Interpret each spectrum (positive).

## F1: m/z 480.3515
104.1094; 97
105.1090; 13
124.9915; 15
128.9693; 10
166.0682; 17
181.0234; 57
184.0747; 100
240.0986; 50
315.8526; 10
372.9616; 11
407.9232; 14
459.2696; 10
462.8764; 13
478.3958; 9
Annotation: The ion is C24H51NO6P+. This scan alone may not settle the call. Eluted at 374 s.

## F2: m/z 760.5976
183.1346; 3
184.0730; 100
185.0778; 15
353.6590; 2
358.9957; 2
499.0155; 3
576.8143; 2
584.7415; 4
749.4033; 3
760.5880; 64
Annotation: Likely formula C42H82NO8P ([M+H]+, ion C42H83NO8P+). Class: Glycerophospholipids. This scan alone may not settle the call. Confidence 0.80. Eluted at 375 s.

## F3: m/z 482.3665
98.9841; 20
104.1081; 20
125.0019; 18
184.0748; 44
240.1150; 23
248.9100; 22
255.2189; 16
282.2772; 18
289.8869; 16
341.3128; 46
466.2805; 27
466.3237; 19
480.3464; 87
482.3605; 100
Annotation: The ion is C24H53NO6P+. This scan alone may not settle the call. Eluted at 378 s.

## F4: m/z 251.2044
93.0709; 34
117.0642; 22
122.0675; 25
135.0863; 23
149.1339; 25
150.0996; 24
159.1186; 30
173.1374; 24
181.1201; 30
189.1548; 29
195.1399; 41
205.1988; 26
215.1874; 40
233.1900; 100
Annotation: Main product ions: 233.1900 C16H25O+, 195.1399 C12H19O2+. Ion formula probably C16H27O2+. Much of the strong signal is not assigned to this ion. Eluted at 378 s.

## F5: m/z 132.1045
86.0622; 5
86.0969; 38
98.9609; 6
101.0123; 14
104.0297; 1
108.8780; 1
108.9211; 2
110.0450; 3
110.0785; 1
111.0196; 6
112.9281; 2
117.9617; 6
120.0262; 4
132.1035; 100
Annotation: Likely formula C6H13NO2 ([M+H]+, ion C6H14NO2+). This scan alone may not settle the call. Confidence 0.77. Eluted at 384 s.
Candidates for C6H13NO2 [M+H]+, with the chance of each: 10% Isoleucine, CCC(C)C(N)C(=O)O; 4% Leucine, CC(C)CC(N)C(=O)O; 86% other

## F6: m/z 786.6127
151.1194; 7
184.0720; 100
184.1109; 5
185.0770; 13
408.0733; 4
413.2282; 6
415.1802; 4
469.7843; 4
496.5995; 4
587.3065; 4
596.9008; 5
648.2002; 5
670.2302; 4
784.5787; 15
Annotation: The ion is C44H85NO8P+. Class: Glycerophospholipids. This scan alone may not settle the call. Confidence 0.95. Eluted at 391 s.

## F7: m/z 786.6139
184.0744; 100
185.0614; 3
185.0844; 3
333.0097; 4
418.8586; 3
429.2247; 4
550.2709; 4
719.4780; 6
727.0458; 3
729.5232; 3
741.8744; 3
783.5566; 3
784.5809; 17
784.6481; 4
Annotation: The ion is C44H85NO8P+. This scan alone may not settle the call. Confidence 0.95. Eluted at 395 s.

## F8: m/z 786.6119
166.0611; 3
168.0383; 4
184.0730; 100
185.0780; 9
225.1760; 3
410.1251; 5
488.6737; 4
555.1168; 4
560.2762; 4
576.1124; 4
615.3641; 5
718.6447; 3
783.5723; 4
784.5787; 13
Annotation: The ion is C44H85NO8P+. This scan alone may not settle the call. Confidence 0.98. Eluted at 397 s.

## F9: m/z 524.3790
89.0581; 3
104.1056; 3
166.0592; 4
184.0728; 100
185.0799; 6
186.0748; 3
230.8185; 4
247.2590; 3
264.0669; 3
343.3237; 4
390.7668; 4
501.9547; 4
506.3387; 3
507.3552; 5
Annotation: The ion is C26H55NO7P+. This scan alone may not settle the call. Confidence 0.97. Eluted at 399 s.

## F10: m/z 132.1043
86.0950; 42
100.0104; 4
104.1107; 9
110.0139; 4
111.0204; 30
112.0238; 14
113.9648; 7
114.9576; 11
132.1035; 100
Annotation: The ion is C6H14NO2+. This scan alone may not settle the call. Eluted at 401 s.

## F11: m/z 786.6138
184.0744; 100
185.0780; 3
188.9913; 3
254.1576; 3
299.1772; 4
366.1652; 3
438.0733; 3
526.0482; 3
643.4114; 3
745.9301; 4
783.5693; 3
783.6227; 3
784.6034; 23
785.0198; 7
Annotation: The ion is C44H85NO8P+. Class: Glycerophospholipids. This scan alone may not settle the call. Confidence 0.94. Eluted at 403 s.

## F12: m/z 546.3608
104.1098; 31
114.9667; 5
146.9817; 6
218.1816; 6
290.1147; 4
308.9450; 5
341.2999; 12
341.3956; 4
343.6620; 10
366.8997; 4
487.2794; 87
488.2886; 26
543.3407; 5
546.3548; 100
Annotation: Peaks explained: 487.2794 C23H45NaO7P+, 146.9817 C2H5NaO4P+. Tentatively the lipid LPC 18:0 (C26H54NO7P, [M+Na]+). Confidence 0.68. Eluted at 404 s.

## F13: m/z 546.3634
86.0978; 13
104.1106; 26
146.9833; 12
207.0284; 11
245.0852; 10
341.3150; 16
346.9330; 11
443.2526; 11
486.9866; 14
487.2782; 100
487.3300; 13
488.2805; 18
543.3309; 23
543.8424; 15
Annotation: The ion is C26H54NNaO7P+. This scan alone may not settle the call. Eluted at 406 s.

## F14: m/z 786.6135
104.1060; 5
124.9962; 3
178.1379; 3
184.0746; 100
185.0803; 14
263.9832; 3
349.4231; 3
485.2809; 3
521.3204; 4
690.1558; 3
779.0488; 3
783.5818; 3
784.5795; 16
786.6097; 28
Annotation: The ion is C44H85NO8P+. Class: Glycerophospholipids. This scan alone may not settle the call. Confidence 0.95. Eluted at 407 s.

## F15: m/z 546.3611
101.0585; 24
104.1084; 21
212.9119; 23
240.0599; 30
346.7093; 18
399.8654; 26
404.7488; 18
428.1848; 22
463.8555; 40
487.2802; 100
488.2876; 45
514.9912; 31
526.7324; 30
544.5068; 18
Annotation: The ion is C26H54NNaO7P+. This scan alone may not settle the call. Eluted at 408 s.

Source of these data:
Sample origin: Homo sapiens
Mass spectrometer: maXis
Preparation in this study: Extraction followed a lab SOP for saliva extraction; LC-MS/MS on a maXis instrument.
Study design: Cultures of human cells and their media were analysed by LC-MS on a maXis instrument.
Run details: method: maXis; material: cell culture
Project: Human cell cultures
